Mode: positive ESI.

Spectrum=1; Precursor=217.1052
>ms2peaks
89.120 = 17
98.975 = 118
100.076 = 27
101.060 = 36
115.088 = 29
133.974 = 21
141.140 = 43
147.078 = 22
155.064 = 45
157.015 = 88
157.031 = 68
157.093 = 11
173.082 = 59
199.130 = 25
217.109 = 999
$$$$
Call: No annotation. Observed at 482 s.

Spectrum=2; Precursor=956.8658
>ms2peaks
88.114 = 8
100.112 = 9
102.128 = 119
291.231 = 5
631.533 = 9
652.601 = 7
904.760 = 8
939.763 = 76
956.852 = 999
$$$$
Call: Tentative composition C61H114NO6+. A better scan would help confirm this. (p = 0.89). Observed at 614 s.

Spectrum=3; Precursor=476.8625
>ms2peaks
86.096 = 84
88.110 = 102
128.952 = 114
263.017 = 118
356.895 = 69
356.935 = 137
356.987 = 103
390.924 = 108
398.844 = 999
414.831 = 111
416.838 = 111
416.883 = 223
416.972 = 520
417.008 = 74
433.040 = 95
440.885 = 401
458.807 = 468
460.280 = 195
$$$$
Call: Precursor loses HCl to 440.885. By mass alone: 86.096 C5H12N+. Observed at 705 s.

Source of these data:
Organism: Homo sapiens
Sample: method: reversed-phase LC-MS, positive mode, QTOF; treatment: rest; material: plasma; clinical group: healthy control
Study: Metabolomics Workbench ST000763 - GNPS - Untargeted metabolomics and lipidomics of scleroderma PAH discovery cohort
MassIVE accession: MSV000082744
